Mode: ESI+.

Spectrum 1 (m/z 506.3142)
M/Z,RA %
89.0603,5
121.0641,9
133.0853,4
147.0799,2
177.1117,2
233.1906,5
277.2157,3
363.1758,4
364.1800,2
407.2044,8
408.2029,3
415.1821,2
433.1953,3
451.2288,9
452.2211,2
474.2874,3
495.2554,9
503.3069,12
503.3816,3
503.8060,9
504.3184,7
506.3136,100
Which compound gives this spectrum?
Precursor loses CH4O to 474.2874. Fragments with one fitting formula: 89.0603 C4H9O2+. Often a marker: 89.0603 (polyethylene glycol unit); isomers are possible. Eluted at 443 s.

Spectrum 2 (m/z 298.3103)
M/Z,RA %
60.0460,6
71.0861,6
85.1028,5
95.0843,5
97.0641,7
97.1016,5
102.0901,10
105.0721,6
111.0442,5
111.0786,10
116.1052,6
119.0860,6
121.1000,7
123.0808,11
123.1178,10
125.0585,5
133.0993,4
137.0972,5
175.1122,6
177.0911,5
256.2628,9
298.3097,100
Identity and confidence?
The ion is C19H40NO+. This scan alone may not settle the call. Eluted at 612 s.

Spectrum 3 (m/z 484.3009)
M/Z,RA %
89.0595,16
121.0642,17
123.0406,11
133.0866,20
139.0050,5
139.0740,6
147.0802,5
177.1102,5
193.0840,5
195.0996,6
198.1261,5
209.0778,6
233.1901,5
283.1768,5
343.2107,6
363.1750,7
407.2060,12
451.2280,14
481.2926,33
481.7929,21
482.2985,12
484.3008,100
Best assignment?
Fragments with one fitting formula: 133.0866 C6H13O3+, 89.0595 C4H9O2+. Often a marker: 133.0866 (polyethylene glycol unit), 89.0595 (polyethylene glycol unit); isomers are possible. Eluted at 446 s.

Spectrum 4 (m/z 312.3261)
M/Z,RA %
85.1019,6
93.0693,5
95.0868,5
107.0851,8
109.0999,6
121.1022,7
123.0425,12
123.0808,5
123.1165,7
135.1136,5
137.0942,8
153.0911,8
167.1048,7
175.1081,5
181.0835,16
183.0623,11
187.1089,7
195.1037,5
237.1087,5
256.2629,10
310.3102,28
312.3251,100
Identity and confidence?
Tentative composition C20H42NO+. Eluted at 630 s.

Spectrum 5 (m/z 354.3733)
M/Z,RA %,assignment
71.0871,2,
83.0883,1,
88.0764,3,C4H10NO+
102.0914,2,C5H12NO+
116.1064,2,C6H14NO+
123.0406,1,
123.0800,1,
144.1390,2,
158.1527,2,
163.0752,1,
172.1674,1,
193.0839,1,
223.0938,1,
284.2943,44,C18H38NO+ (C5H10 lost)
285.2982,7,
286.3002,1,
312.3271,1,
354.3727,100,C23H48NO+ (precursor)
Which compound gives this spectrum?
Likely formula C23H47NO ([M+H]+, ion C23H48NO+). Class: Fatty Acyls. Estimated probability 0.98. Eluted at 568 s.
Candidates for C23H47NO [M+H]+, with the chance of each: 0.30 amylamine-C18:0, CCCCCCCCCCCCCCCCCC(=O)NCCCCC; 0.14 N-(3-methylbutyl)octadecanamide, CCCCCCCCCCCCCCCCCC(=O)NCCC(C)C; 0.05 CCCCCNC(=O)CCCCCCCCCCCCCCC(C)C (in silico); 0.04 CCCCCCCCCCCCCCCCCC(=O)NCC(C)CC (in silico); 0.47 none of these

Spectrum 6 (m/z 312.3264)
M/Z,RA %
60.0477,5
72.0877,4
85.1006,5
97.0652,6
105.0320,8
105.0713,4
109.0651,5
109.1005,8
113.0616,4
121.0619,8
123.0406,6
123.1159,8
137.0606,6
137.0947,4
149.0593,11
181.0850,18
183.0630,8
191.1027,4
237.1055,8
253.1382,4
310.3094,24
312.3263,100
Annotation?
Tentative composition C20H42NO+. This scan alone may not settle the call. Eluted at 570 s.

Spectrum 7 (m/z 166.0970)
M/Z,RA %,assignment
79.0530,4,
83.0602,16,C4H7N2+ (C4H5NO lost)
95.0484,5,C6H7O+ (C2H5N3 lost)
103.0546,10,
105.0707,18,
107.0596,15,C6H7N2+ (C2H5NO lost)
120.0803,6,
123.0792,4,
124.0870,100,C6H10N3+ (C2H2O lost)
125.0902,5,
What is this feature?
Tentative composition C8H12N3O+. Estimated probability 0.63. Eluted at 582 s.

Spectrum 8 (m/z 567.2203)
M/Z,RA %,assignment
105.0330,1,C7H5O+
123.0419,1,
139.0098,1,
149.0597,1,
163.0777,1,
193.0846,1,
233.0780,3,C11H14NaO4+
241.2144,1,
347.1097,20,C16H20NaO7+
348.1129,6,
349.1128,1,
365.1418,1,
387.1423,1,
437.1834,1,
445.1826,14,
446.1864,4,
505.2806,1,
563.8576,1,
564.3627,1,
564.4047,1,
565.2973,1,
567.2193,100,C29H36NaO10+ (precursor)
Identity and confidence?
Likely formula C29H36O10 ([M+Na]+, ion C29H36NaO10+). Estimated probability 0.82. Eluted at 417 s.

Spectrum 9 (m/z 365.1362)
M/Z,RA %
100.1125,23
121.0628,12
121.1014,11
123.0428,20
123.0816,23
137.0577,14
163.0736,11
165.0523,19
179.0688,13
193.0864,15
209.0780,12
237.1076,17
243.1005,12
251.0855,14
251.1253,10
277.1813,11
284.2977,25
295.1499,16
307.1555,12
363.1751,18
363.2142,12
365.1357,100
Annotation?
Tentative composition C20H22NaO5+. Eluted at 600 s.

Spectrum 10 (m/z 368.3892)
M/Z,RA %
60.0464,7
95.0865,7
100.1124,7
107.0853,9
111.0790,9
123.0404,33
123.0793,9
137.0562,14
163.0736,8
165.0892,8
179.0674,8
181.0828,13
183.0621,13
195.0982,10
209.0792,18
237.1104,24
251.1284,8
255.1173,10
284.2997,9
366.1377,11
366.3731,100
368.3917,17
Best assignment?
Fragments with one fitting formula: 107.0853 C8H11+, 100.1124 C6H14N+, 95.0865 C7H11+. Eluted at 598 s.

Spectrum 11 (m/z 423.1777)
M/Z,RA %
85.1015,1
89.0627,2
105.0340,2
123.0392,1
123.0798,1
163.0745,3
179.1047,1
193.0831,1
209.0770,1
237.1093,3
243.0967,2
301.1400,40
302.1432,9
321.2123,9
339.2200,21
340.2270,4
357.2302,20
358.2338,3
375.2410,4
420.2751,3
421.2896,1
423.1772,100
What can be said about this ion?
Likely formula C23H28O6 ([M+Na]+, ion C23H28NaO6+). Eluted at 425 s.

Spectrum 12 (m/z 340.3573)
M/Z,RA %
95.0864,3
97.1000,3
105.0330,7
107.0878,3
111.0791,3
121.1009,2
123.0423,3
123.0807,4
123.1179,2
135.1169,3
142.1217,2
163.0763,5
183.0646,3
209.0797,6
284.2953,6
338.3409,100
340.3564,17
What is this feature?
The ion is C22H46NO+. Eluted at 567 s.

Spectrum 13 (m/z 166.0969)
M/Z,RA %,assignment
83.0605,17,C4H7N2+ (C4H5NO lost)
103.0539,12,
105.0699,45,
107.0601,7,C6H7N2+ (C2H5NO lost)
120.0810,5,
124.0871,100,C6H10N3+ (C2H2O lost)
125.0863,12,
148.0877,4,
What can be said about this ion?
Tentative composition C8H12N3O+. Estimated probability 0.63. Eluted at 615 s.

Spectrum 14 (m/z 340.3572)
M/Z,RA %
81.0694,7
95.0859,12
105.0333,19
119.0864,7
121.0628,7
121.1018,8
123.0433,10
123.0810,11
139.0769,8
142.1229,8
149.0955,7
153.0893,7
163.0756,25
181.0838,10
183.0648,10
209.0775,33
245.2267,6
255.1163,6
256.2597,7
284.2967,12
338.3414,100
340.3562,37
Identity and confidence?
The ion is C22H46NO+. This scan alone may not settle the call. Eluted at 600 s.

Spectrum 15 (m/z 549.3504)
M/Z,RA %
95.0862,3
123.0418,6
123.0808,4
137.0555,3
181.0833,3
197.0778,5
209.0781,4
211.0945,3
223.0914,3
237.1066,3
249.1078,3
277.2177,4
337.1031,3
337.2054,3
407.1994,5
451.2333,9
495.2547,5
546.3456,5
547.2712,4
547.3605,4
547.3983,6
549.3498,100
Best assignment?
Fragments with one fitting formula: 123.0808 C8H11O+, 95.0862 C7H11+. Eluted at 483 s.

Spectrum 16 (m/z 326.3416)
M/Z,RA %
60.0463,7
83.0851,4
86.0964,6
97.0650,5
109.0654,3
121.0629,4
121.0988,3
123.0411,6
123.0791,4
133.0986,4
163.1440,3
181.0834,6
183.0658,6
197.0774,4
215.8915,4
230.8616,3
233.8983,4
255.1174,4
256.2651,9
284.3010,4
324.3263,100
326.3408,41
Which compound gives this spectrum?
The ion is C21H44NO+. Eluted at 551 s.

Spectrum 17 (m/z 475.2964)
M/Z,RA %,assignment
95.0864,10,C7H11+
99.0454,6,
121.0669,6,
121.1009,6,C9H13+
123.0421,20,
123.0812,7,C8H11O+
138.0627,6,
147.1145,5,
163.0723,6,
177.1228,6,
179.1038,5,
197.0778,13,
209.0815,9,
251.0471,100,C12H12O4P+
252.0477,15,
307.1093,92,C16H20O4P+ (C12H24 lost)
308.1134,31,
319.2179,6,
363.1706,78,C20H28O4P+ (C8H16 lost)
364.1755,22,
407.2038,5,
473.3328,8,
Annotation?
Likely formula C28H43O4P ([M+H]+, ion C28H44O4P+). Class: Organic phosphoric acids and derivatives. Estimated probability 0.86. Eluted at 489 s.
Candidates for C28H43O4P [M+H]+, with the chance of each: 0.30 bis(2,4-ditert-butylphenyl) hydrogen phosphate, CC(C)(C)c1ccc(OP(=O)(O)Oc2ccc(C(C)(C)C)cc2C(C)(C)C)c(C(C)(C)C)c1; 0.07 bis(2,6-ditert-butylphenyl) hydrogen phosphate, CC(C)(C)c1cccc(C(C)(C)C)c1OP(=O)(O)Oc1c(C(C)(C)C)cccc1C(C)(C)C; 0.04 CC(C)(C)CC(C)(C)c1ccc(OP(=O)(O)Oc2ccc(C(C)(C)CC(C)(C)C)cc2)cc1; 0.03 bis(3,5-ditert-butylphenyl) hydrogen phosphate, CC(C)(C)c1cc(OP(=O)(O)Oc2cc(C(C)(C)C)cc(C(C)(C)C)c2)cc(C(C)(C)C)c1; 0.56 none of these

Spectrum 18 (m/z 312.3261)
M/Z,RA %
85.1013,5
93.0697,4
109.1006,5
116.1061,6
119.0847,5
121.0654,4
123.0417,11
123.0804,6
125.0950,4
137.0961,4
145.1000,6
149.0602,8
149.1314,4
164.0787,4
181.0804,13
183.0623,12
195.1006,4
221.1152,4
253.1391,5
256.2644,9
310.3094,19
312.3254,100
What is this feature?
Tentative composition C20H42NO+. This scan alone may not settle the call. Eluted at 601 s.

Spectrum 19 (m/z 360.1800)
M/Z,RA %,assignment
105.0335,100,C7H5O+
106.0367,11,
163.0752,97,C10H11O2+ (C10H15NO3 lost)
164.0789,8,
197.0121,4,
215.0221,4,
What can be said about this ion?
[M+NH4]+ of C20H22O5; best candidate, uncertain: Di(propylene glycol) dibenzoate, CC(COCC(C)OC(=O)c1ccccc1)OC(=O)c1ccccc1. Class: Benzene and substituted derivatives. Estimated probability 0.63. Eluted at 409 s.
Candidates for C20H22O5 [M+NH4]+, with the chance of each: 0.63 Di(propylene glycol) dibenzoate, CC(COCC(C)OC(=O)c1ccccc1)OC(=O)c1ccccc1; 0.14 2-(2-benzoyloxypropoxy)propyl benzoate, CC(COC(=O)c1ccccc1)OCC(C)OC(=O)c1ccccc1; 0.06 2-(1-benzoyloxypropan-2-yloxy)propyl benzoate, CC(COC(=O)c1ccccc1)OC(C)COC(=O)c1ccccc1; 0.04 3-(3-benzoyloxypropoxy)propyl benzoate, O=C(OCCCOCCCOC(=O)c1ccccc1)c1ccccc1; 0.13 none of these

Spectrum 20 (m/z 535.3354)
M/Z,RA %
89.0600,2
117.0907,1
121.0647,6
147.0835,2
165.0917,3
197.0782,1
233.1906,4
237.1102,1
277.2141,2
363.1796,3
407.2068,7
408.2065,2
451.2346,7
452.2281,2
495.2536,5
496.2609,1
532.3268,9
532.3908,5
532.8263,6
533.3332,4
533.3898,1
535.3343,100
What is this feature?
Fragments with one fitting formula: 89.0600 C4H9O2+. Often a marker: 89.0600 (polyethylene glycol unit); isomers are possible. Eluted at 454 s.

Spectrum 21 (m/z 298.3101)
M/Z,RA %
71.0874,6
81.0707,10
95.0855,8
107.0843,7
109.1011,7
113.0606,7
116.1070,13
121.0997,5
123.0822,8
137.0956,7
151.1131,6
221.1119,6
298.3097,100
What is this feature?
Likely formula C19H39NO ([M+H]+, ion C19H40NO+). Eluted at 583 s.

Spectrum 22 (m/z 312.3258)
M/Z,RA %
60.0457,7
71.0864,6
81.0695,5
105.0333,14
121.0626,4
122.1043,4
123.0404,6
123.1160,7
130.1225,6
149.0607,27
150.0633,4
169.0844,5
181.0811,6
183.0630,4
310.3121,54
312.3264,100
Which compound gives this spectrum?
Tentative composition C20H42NO+. Eluted at 537 s.

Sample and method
Source: Homo sapiens
Instrument: maXis
Method: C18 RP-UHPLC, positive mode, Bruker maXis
Material: infant stool
Clinical group: preterm infant
Study: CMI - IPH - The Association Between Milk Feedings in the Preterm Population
